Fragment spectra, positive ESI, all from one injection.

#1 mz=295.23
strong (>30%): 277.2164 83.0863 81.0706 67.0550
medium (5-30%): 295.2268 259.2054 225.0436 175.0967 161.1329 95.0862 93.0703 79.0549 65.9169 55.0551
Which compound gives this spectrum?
By mass alone: 95.0862 C7H11+, 93.0703 C7H9+. tR 4.3 min.

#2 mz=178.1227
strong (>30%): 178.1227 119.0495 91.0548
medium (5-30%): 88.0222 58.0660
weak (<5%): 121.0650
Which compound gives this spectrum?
By mass alone: 121.0650 C8H9O+, 91.0548 C7H7+. tR 4.3 min.

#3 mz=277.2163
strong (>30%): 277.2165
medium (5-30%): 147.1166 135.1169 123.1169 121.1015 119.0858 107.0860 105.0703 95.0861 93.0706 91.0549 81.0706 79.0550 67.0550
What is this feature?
By mass alone: 147.1166 C11H15+, 135.1169 C10H15+, 123.1169 C9H15+, 121.1015 C9H13+, 119.0858 C9H11+, 107.0860 C8H11+, 105.0703 C8H9+, 95.0861 C7H11+. tR 4.3 min.

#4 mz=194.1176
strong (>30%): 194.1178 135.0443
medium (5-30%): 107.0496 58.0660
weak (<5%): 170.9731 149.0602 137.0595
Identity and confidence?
By mass alone: 107.0496 C7H7O+. tR 4.3 min.

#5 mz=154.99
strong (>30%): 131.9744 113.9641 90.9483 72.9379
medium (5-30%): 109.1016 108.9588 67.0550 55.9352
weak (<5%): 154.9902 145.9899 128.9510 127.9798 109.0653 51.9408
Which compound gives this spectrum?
Reads as inorganic or metal-containing ion. tR 4.3 min.

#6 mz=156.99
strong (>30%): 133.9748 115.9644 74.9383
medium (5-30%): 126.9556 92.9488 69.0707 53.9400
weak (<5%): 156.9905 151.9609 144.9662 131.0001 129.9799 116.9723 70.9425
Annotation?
Reads as inorganic or metal-containing ion. tR 4.3 min.

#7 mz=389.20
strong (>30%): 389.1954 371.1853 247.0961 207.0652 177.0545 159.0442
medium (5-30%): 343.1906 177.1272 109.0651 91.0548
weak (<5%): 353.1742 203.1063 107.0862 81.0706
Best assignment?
By mass alone: 109.0651 C7H9O+, 91.0548 C7H7+. tR 4.3 min.

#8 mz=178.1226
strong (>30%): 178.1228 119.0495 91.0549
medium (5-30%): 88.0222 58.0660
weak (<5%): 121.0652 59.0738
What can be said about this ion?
By mass alone: 121.0652 C8H9O+, 91.0549 C7H7+. tR 4.3 min.

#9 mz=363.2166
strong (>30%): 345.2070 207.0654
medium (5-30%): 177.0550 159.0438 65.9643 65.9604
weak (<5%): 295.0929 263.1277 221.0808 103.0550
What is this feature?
No confident match or formula. tR 4.3 min.

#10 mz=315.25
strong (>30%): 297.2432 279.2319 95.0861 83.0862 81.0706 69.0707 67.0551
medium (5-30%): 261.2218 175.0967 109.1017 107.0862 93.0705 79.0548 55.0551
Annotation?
By mass alone: 109.1017 C8H13+, 107.0862 C8H11+, 95.0861 C7H11+, 93.0705 C7H9+, 79.0548 C6H7+. tR 4.3 min.

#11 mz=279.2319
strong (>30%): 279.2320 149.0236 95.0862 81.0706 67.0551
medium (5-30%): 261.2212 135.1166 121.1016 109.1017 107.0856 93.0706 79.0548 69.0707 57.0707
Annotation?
By mass alone: 135.1166 C10H15+, 121.1016 C9H13+, 109.1017 C8H13+, 107.0856 C8H11+, 79.0548 C6H7+. tR 4.4 min.

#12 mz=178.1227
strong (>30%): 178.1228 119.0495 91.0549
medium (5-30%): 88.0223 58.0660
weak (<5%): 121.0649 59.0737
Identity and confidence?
By mass alone: 121.0649 C8H9O+, 91.0549 C7H7+. tR 4.4 min.

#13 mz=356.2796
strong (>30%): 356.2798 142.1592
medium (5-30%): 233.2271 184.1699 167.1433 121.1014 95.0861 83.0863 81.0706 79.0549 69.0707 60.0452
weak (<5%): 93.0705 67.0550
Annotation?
By mass alone: 167.1433 C11H19O+, 142.1592 C9H20N+, 121.1014 C9H13+, 95.0861 C7H11+, 93.0705 C7H9+. tR 4.4 min.

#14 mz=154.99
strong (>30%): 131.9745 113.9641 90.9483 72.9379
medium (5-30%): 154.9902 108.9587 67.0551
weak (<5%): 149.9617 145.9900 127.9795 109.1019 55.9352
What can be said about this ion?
Reads as inorganic or metal-containing ion. tR 4.4 min.

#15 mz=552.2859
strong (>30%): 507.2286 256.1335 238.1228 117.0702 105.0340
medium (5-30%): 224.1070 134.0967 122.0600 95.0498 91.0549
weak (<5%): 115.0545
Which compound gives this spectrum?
By mass alone: 134.0967 C9H12N+, 122.0600 C7H8NO+, 117.0702 C9H9+, 95.0498 C6H7O+, 91.0549 C7H7+. tR 4.4 min.

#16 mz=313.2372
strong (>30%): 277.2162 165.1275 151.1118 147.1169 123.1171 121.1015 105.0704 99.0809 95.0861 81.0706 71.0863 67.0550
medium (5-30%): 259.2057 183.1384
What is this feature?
By mass alone: 165.1275 C11H17O+, 151.1118 C10H15O+, 123.1171 C9H15+, 121.1015 C9H13+, 105.0704 C8H9+, 99.0809 C6H11O+, 95.0861 C7H11+. tR 4.4 min.

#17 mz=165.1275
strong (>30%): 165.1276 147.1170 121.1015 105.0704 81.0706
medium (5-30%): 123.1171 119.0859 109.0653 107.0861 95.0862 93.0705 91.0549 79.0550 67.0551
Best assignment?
By mass alone: 147.1170 C11H15+, 123.1171 C9H15+, 121.1015 C9H13+, 119.0859 C9H11+, 109.0653 C7H9O+, 107.0861 C8H11+, 105.0704 C8H9+, 93.0705 C7H9+. tR 4.4 min.

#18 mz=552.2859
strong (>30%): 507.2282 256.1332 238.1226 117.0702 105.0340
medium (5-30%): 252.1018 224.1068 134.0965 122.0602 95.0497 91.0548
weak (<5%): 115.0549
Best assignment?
By mass alone: 134.0965 C9H12N+, 122.0602 C7H8NO+, 117.0702 C9H9+, 95.0497 C6H7O+, 91.0548 C7H7+. tR 4.4 min.

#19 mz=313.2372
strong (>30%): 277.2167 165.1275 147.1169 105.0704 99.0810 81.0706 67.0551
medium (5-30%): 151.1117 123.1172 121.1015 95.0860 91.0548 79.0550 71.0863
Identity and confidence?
By mass alone: 165.1275 C11H17O+, 151.1117 C10H15O+, 123.1172 C9H15+, 121.1015 C9H13+, 105.0704 C8H9+, 99.0810 C6H11O+, 95.0860 C7H11+, 91.0548 C7H7+. tR 4.4 min.

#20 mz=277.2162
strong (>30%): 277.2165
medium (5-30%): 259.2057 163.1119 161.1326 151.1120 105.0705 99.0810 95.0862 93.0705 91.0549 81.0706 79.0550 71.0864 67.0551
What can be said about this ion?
By mass alone: 163.1119 C11H15O+, 161.1326 C12H17+, 151.1120 C10H15O+, 105.0705 C8H9+, 99.0810 C6H11O+, 95.0862 C7H11+, 93.0705 C7H9+. tR 4.4 min.

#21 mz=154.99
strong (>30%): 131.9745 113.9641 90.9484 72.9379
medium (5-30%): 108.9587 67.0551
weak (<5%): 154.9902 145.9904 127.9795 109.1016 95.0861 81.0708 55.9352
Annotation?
Reads as inorganic or metal-containing ion. tR 4.4 min.

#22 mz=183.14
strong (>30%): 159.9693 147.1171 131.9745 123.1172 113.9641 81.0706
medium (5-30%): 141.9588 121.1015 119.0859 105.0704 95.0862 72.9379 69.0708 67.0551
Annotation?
By mass alone: 123.1172 C9H15+, 121.1015 C9H13+, 95.0862 C7H11+. tR 4.5 min.

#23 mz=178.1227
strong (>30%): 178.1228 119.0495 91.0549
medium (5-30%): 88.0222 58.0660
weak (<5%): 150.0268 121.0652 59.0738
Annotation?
By mass alone: 121.0652 C8H9O+, 91.0549 C7H7+. tR 4.5 min.

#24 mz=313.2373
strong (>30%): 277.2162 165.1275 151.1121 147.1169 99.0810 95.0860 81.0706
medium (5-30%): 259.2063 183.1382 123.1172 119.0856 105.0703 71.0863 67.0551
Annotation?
By mass alone: 165.1275 C11H17O+, 151.1121 C10H15O+, 123.1172 C9H15+, 105.0703 C8H9+, 99.0810 C6H11O+, 95.0860 C7H11+. tR 4.5 min.

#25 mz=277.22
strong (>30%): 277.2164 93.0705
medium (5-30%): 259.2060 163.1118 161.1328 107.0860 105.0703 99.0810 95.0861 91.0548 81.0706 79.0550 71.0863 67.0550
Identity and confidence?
Unassigned. tR 4.5 min.

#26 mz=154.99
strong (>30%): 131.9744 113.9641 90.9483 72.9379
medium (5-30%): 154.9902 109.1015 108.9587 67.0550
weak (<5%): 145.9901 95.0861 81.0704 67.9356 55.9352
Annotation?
Reads as inorganic or metal-containing ion. tR 4.5 min.

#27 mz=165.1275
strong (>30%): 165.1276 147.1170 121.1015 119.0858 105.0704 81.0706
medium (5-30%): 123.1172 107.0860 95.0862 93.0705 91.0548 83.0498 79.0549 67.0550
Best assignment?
By mass alone: 147.1170 C11H15+, 123.1172 C9H15+, 121.1015 C9H13+, 119.0858 C9H11+, 107.0860 C8H11+, 105.0704 C8H9+, 93.0705 C7H9+, 91.0548 C7H7+. tR 4.5 min.

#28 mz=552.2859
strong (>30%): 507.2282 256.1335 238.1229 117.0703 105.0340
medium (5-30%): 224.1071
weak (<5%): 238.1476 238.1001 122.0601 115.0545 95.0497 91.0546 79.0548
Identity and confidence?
By mass alone: 117.0703 C9H9+. tR 4.5 min.

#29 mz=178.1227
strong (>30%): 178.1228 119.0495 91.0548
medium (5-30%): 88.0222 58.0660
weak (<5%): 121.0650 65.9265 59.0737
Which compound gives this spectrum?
By mass alone: 121.0650 C8H9O+, 91.0548 C7H7+. tR 4.5 min.

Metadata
Organism or sample type: Penicillium brevicompactum
Acquired on: Q Exactive Plus
Study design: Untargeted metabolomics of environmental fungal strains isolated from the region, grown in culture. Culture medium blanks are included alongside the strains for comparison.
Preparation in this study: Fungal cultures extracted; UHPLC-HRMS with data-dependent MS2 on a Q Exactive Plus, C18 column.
Method: UHPLC-HRMS ddMS2 C18 Q Exactive Plus
Data set: environmental fungi dataset 01
